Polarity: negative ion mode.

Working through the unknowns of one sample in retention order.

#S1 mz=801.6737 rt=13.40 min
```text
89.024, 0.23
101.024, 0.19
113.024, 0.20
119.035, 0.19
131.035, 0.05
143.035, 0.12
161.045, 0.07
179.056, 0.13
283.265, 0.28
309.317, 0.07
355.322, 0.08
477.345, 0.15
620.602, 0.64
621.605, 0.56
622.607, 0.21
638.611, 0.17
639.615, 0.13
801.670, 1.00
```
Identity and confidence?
Losses from the precursor: C6H12O6 to 621.605. No formula scored well. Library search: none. The spectrum may be mixed.

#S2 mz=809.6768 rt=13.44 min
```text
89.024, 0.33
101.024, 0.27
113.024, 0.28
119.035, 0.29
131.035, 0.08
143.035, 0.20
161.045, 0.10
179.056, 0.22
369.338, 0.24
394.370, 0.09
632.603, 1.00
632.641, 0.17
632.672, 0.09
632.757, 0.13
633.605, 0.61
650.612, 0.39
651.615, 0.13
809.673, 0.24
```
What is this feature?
Probably HexCer 42:1;O3, C48H93NO9, as [M-H-H2O]-. What was isolated is the M+1 isotope of that ion. Confidence 0.79. The spectrum may be mixed.

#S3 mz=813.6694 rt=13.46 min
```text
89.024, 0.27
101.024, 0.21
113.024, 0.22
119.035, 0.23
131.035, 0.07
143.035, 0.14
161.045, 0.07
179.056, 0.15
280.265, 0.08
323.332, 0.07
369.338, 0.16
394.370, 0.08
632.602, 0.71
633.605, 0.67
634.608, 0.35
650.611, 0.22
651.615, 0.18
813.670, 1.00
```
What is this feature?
Probably HexCer 41:1;O3, C47H91NO9, as [M-H]-. What was isolated is the M+1 isotope of that ion. Confidence 0.86. The spectrum may be mixed.

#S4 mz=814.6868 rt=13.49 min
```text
89.024, 0.20 (C3H5O3-)
101.024, 0.17 (C4H5O3-)
113.024, 0.17 (C5H5O3-)
119.035, 0.15 (C4H7O4-)
131.035, 0.05 (C5H7O4-)
143.035, 0.10 (C6H7O4-)
161.045, 0.06 (C6H9O5-)
179.056, 0.10 (C6H11O6-)
280.265, 0.04 (C18H34NO-)
369.339, 0.08 (C23H45O3-)
370.342, 0.09
632.601, 0.29 (C41H78NO3-)
633.605, 1.00
634.608, 0.64
635.612, 0.12
650.612, 0.04 (C41H80NO4-)
651.615, 0.20 (C45H79O2-)
652.618, 0.09
```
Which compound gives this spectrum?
Ion C47H92NO9-, likely [M-H]- of C47H93NO9; structure open. Confidence 0.82. The spectrum may be mixed.

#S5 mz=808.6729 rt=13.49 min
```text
89.024, 0.27 (C3H5O3-)
101.024, 0.23 (C4H5O3-)
113.024, 0.23 (C5H5O3-)
119.035, 0.22 (C4H7O4-)
131.035, 0.07 (C5H7O4-)
143.035, 0.16 (C6H7O4-)
161.045, 0.09 (C6H9O5-)
179.056, 0.17 (C6H11O6-)
280.265, 0.06 (C18H34NO-)
369.338, 0.21 (C23H45O3-)
394.370, 0.09 (C25H48NO2-)
632.603, 1.00 (C41H78NO3-)
632.642, 0.15
632.673, 0.08 (C43H86NO-)
632.706, 0.07
632.758, 0.12
650.612, 0.38 (C41H80NO4-)
808.670, 0.16 (C48H90NO8- (precursor))
```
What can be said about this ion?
Probably HexCer 42:1;O3, C48H93NO9, as [M-H-H2O]-. Confidence 0.85.

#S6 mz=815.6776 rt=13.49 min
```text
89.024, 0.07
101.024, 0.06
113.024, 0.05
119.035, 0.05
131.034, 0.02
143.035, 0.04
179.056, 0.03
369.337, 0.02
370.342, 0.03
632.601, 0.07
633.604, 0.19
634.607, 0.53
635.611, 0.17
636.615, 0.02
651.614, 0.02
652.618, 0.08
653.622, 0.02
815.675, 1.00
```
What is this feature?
A weak lead: HexCer 41:0;O3, C47H93NO9, [M-H]-. What was isolated is the M+1 isotope of that ion. Confidence 0.68. The spectrum may be mixed.

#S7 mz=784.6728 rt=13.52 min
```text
89.024, 0.06 (C3H5O3-)
101.024, 0.07 (C4H5O3-)
113.024, 0.06 (C5H5O3-)
119.034, 0.04 (C4H7O4-)
143.034, 0.03 (C6H7O4-)
152.995, 0.06
255.233, 0.04 (C16H31O2-)
281.249, 0.07 (C18H33O2-)
311.296, 0.07 (C20H39O2-)
367.359, 0.18 (C24H47O2-)
368.363, 0.04
417.242, 0.06
503.352, 0.23
504.355, 0.07
521.363, 0.10
622.617, 0.17 (C40H80NO3-)
623.620, 0.08
784.670, 1.00 (C46H90NO8- (precursor))
```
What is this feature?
Best ion formula, uncertain: C46H90NO8-. Class: Sphingolipids. Confidence 0.88.

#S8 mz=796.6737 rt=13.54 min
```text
89.024, 0.11 (C3H5O3-)
101.024, 0.11 (C4H5O3-)
113.024, 0.12 (C5H5O3-)
119.035, 0.09 (C4H7O4-)
131.035, 0.03 (C5H7O4-)
143.035, 0.08 (C6H7O4-)
161.045, 0.05 (C6H9O5-)
179.056, 0.06 (C6H11O6-)
353.343, 0.05 (C23H45O2-)
355.323, 0.02 (C22H43O3-)
618.586, 0.04 (C40H76NO3-)
619.587, 0.02
620.601, 0.25 (C40H78NO3-)
634.616, 0.20 (C41H80NO3-)
635.620, 0.11 (C45H79O-)
636.622, 0.03
638.612, 0.04 (C40H80NO4-)
796.671, 1.00 (C47H90NO8- (precursor))
```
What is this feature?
Probably HexCer 41:1;O2, C47H91NO8, as [M-H]-. Confidence 0.90.

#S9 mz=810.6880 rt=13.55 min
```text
89.024, 0.29 (C3H5O3-)
101.024, 0.26 (C4H5O3-)
113.024, 0.25 (C5H5O3-)
119.035, 0.24 (C4H7O4-)
131.035, 0.07 (C5H7O4-)
143.035, 0.16 (C6H7O4-)
161.045, 0.09 (C6H9O5-)
179.056, 0.18 (C6H11O6-)
280.265, 0.06 (C18H34NO-)
369.338, 0.18 (C23H45O3-)
394.370, 0.07 (C25H48NO2-)
632.602, 1.00 (C41H78NO3-)
632.705, 0.06 (C44H90N-)
633.605, 0.71
634.611, 0.25 (C41H80NO3-)
650.612, 0.29 (C41H80NO4-)
651.615, 0.12
810.685, 0.16 (C48H92NO8- (precursor))
```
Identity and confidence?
Probably HexCer 42:1;O2, C48H93NO8, as [M-H]-. Confidence 0.76.

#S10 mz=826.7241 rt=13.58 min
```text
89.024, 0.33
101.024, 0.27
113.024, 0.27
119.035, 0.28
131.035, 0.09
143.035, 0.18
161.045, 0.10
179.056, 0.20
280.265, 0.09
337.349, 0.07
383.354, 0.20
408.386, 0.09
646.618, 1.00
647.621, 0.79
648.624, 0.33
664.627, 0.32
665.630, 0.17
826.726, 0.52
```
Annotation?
Reads as multiply charged ion. Another ion of the same compound would help confirm this. Confidence 0.90. The spectrum may be mixed.

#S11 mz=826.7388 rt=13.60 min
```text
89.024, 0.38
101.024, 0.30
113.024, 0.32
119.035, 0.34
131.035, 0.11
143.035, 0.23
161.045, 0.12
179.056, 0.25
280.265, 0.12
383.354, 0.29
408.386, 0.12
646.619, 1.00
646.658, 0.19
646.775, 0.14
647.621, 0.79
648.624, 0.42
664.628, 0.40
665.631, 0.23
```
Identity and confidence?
Reads as multiply charged ion. Another ion of the same compound would help confirm this. Confidence 0.90. The spectrum may be mixed.

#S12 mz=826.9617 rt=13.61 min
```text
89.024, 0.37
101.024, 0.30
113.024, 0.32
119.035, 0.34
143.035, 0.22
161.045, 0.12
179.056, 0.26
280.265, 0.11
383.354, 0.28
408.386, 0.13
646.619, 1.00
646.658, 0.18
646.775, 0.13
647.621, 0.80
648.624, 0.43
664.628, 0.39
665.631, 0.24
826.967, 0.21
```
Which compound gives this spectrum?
Reads as multiply charged ion. Another ion of the same compound would help confirm this. Confidence 0.90. The spectrum may be mixed.

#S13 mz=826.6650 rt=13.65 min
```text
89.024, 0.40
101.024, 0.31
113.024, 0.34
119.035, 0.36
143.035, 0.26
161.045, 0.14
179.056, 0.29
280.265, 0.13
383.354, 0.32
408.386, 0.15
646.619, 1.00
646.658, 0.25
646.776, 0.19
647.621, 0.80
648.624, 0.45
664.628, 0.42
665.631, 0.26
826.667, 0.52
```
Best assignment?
No formula scored well. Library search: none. The spectrum may be mixed.

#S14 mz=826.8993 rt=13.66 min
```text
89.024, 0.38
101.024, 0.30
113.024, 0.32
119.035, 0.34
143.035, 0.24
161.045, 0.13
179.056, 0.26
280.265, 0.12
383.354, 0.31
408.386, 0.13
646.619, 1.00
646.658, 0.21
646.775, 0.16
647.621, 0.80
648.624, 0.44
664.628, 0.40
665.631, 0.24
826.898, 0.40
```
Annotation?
No formula scored well. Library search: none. The spectrum may be mixed.

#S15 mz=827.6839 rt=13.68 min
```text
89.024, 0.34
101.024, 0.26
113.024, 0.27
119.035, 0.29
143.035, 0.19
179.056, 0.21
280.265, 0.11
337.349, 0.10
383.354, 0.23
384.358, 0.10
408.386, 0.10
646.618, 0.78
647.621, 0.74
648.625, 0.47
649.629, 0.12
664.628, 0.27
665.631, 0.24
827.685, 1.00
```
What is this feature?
Losses from the precursor: C6H10O5 to 665.631, C6H12O6 to 647.621. No formula scored well. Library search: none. The spectrum may be mixed.
